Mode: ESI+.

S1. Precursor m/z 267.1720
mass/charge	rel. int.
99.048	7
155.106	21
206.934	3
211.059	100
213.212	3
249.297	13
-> Tentative composition C12H28O4P+. Much of the strong signal is not assigned to this ion. tR 724 s.

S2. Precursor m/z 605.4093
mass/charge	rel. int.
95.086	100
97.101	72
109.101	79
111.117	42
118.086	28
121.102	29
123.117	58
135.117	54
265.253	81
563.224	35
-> Small ions: 135.117 C10H15+, 123.117 C9H15+, 118.086 C5H12NO2+, 111.117 C8H15+, 109.101 C8H13+, 97.101 C7H13+, 95.086 C7H11+. tR 682 s.

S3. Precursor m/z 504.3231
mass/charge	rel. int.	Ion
319.107	8
375.171	100	C21H28O4P+
376.162	4
415.185	4
431.234	61	C25H36O4P+ (C4H11N lost)
487.296	20	C29H44O4P+ (NH3 lost)
-> C29H47NO4P+; most likely C29H43O4P as [M+NH4]+. No structure assigned. (p = 0.72). tR 652 s.
Structure candidates for C29H43O4P [M+NH4]+, most likely first: CC(C)(C)c1cc2c(c(C(C)(C)C)c1)OP(=O)(O)Oc1c(cc(C(C)(C)C)cc1C(C)(C)C)C2: 0.36; other: 0.64

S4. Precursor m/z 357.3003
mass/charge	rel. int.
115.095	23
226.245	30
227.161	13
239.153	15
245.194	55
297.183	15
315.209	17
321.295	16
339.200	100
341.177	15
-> Tentative composition C21H41O4+. This scan alone may not settle the call. Much of the strong signal is not assigned to this ion. tR 747 s.

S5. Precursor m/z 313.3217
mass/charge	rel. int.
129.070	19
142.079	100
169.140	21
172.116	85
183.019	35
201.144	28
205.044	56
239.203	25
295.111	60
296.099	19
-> Composition C19H41N2O+; not identified further. This scan alone may not settle the call. tR 770 s.

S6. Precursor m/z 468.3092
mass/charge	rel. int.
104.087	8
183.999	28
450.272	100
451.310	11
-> Tentative composition C22H47NO7P+. This scan alone may not settle the call. (p = 0.79). tR 748 s.

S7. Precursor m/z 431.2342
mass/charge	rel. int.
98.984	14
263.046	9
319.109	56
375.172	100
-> Mass differences fit C4H8 to 375.172. Formula candidates: C25H36O4P+ (score 0.32, explains 77%). tR 653 s.

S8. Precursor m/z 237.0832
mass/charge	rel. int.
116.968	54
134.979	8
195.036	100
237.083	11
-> Likely calcium adduct ion: CaC8H21O3S+. (p = 0.93). tR 749 s.

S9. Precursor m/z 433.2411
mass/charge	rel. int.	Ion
211.010	4
318.944	4
320.890	31
322.901	21
376.172	30	C24H25ClN2+•
377.177	100	C24H26ClN2+ (C4H8 lost)
-> [M+H]+ of C28H33ClN2; best candidate, uncertain: Buclizine, CC(C)(C)c1ccc(CN2CCN(C(c3ccccc3)c3ccc(Cl)cc3)CC2)cc1. This scan alone may not settle the call. (p = 0.59). tR 732 s.
Structure candidates for C28H33ClN2 [M+H]+, most likely first: Buclizine, CC(C)(C)c1ccc(CN2CCN(C(c3ccccc3)c3ccc(Cl)cc3)CC2)cc1: 0.59; other: 0.41

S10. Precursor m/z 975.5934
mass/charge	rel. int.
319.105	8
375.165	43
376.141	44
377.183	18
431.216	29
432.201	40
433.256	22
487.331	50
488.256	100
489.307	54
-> Tentative composition C58H87O8P2+. What was isolated is the M+2 isotope of that ion. (p = 0.52). tR 693 s.

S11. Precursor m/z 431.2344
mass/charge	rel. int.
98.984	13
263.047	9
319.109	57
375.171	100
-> Mass differences fit C4H8 to 375.171. Formula candidates: C25H36O4P+ (score 0.34, explains 88%). tR 714 s.

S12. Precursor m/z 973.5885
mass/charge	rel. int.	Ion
263.065	3
319.097	9	C20H15O4+
375.156	52
431.222	46	C28H31O4+
487.289	100
-> Tentative composition C58H87O8P2+. This scan alone may not settle the call. (p = 0.82). tR 688 s.
Structure candidates for C29H43O4P [2M+H]+, most likely first: CC(C)(C)c1cc2c(c(C(C)(C)C)c1)OP(=O)(O)Oc1c(cc(C(C)(C)C)cc1C(C)(C)C)C2: 0.30; other: 0.70

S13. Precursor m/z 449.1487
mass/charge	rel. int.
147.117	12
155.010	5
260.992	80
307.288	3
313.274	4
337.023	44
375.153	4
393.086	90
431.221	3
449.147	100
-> Mass differences fit C4H8 to 393.086. Small ions: 147.117 C11H15+. tR 663 s.

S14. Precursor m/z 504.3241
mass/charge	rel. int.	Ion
319.108	7	C17H20O4P+
375.172	100	C21H28O4P+
431.234	68	C25H36O4P+ (C4H11N lost)
487.296	21	C29H44O4P+ (NH3 lost)
-> Tentative composition C29H47NO4P+. (p = 0.59). tR 744 s.
Structure candidates for C29H43O4P [M+NH4]+, most likely first: CC(C)(C)c1cc2c(c(C(C)(C)C)c1)OP(=O)(O)Oc1c(cc(C(C)(C)C)cc1C(C)(C)C)C2: 0.38; other: 0.62

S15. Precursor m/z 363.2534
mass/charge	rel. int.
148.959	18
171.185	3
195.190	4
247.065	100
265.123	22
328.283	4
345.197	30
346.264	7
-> Tentative composition C22H35O4+. This scan alone may not settle the call. Much of the strong signal is not assigned to this ion. tR 772 s.

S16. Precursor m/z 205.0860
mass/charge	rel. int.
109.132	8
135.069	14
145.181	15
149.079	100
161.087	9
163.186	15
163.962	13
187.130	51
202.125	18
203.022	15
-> Tentative composition C12H13O3+. This scan alone may not settle the call. Much of the strong signal is not assigned to this ion. tR 760 s.

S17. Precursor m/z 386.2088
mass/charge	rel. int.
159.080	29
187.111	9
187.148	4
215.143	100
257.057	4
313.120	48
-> Formula candidates: C19H33NO5P+ (score 0.58, explains 88%); C21H28N3O4+ (score 0.16, explains 88%). The first would be C19H32NO5P as [M+H]+. Assuming C19H33NO5P+: main product ions: 313.120 C15H22O5P+, 257.057 C11H14O5P+, 215.143 C15H19O+, 187.111 C13H15O+, 159.080 C11H11O+. tR 715 s.

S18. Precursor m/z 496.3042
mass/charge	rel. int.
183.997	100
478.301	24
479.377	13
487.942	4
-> Tentative composition C23H47NO8P+. This scan alone may not settle the call. Much of the strong signal is not assigned to this ion. tR 773 s.

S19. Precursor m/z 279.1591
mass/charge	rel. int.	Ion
95.086	25	C7H11+
105.033	7	C7H5O+
109.101	29	C8H13+
121.101	16	C9H13+
123.117	18	C9H15+
135.117	11	C10H15+
137.134	8
149.023	100	C8H5O3+
149.134	8
261.221	25
-> C16H23O4+; most likely C16H22O4 as [M+H]+. No structure assigned. Class: Benzene and substituted derivatives. (p = 0.95). tR 716 s.
Structure candidates for C16H22O4 [M+H]+, most likely first: Dibutyl phthalate, CCCCOC(=O)c1ccccc1C(=O)OCCCC: 0.30; Diisobutyl phthalate, CC(C)COC(=O)c1ccccc1C(=O)OCC(C)C: 0.10; MEHP, CCCCC(CC)COC(=O)c1ccccc1C(=O)O: 0.04; other: 0.56

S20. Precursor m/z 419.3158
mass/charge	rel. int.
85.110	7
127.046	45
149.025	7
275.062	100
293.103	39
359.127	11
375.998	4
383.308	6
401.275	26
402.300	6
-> Composition C26H43O4+; not identified further. This scan alone may not settle the call. Much of the strong signal is not assigned to this ion. tR 764 s.

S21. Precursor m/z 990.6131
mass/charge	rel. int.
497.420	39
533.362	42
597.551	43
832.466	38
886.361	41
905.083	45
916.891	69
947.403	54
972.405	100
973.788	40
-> Tentative composition C58H90NO8P2+. This ion alone may not settle the call. tR 700 s.

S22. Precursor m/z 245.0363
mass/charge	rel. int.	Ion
165.070	1
181.065	8	C13H9O+ (CHClO lost)
182.073	18	C13H10O+•
197.059	1	C13H9O2+ (CHCl lost)
199.031	1
217.041	2	C13H10ClO+ (CO lost)
227.025	1	C14H8ClO+ (H2O lost)
245.036	100	precursor
-> Tentative composition C14H10ClO2+. (p = 0.66). tR 683 s.

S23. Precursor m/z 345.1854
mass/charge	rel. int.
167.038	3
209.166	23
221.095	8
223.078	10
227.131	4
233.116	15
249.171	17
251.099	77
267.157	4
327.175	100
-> Tentative composition C24H25O2+. This scan alone may not settle the call. Much of the strong signal is not assigned to this ion. tR 767 s.

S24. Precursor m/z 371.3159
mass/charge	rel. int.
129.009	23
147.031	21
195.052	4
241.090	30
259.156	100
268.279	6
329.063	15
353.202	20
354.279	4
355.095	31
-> Composition C22H43O4+; not identified further. This scan alone may not settle the call. Much of the strong signal is not assigned to this ion. tR 765 s.

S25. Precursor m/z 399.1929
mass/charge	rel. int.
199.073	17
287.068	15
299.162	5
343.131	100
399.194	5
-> Mass differences fit C4H8 to 343.131. Formula candidates: C20H32O6P+ (score 0.48, explains 100%). tR 658 s.

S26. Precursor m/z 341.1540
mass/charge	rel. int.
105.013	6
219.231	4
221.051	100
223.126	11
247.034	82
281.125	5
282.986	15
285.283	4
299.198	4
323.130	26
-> Tentative composition C24H21O2+. This scan alone may not settle the call. Much of the strong signal is not assigned to this ion. tR 758 s.

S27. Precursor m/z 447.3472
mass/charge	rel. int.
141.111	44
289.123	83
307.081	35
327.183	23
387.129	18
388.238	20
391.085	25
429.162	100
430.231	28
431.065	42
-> Tentative composition C28H47O4+. Much of the strong signal is not assigned to this ion. tR 756 s.

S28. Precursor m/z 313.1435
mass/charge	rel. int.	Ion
91.054	100	C7H7+
105.034	26	C7H5O+
107.049	19	C7H7O+
111.044	11	C6H7O2+
117.070	37	C9H9+
149.023	45	C8H5O3+
207.117	15	C16H15+
209.096	19	C15H13O+
217.101	15	C17H13+ (C2H8O4 lost)
295.147	12
-> C19H21O4+; most likely C19H20O4 as [M+H]+. No structure assigned. (p = 0.90). tR 694 s.

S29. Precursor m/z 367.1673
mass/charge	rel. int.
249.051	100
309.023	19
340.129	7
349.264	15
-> Tentative composition C24H24NaO2+. This ion alone may not settle the call. Much of the strong signal is not assigned to this ion. tR 763 s.

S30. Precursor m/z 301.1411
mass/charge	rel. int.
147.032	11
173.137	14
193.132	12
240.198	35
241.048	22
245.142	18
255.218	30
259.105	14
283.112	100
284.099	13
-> Tentative composition C16H22NaO4+. This ion alone may not settle the call. tR 757 s.

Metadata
Organism: Homo sapiens
Mass spectrometer: LTQ Orbitrap Velos
Study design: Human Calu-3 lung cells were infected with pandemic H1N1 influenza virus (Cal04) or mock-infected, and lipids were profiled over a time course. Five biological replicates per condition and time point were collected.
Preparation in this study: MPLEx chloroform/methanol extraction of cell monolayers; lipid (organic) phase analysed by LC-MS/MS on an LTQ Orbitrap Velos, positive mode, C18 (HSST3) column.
Strain: Calu-3
Extract: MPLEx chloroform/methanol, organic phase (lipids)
Material: cultured lung cells, lipid extract
Treatment: pandemic H1N1 influenza virus (Cal04)
Method: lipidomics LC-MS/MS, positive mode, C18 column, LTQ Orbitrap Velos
Time: 12 h
Dataset: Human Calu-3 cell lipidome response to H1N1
Tags: omics, lipidomics, H7N9
MassIVE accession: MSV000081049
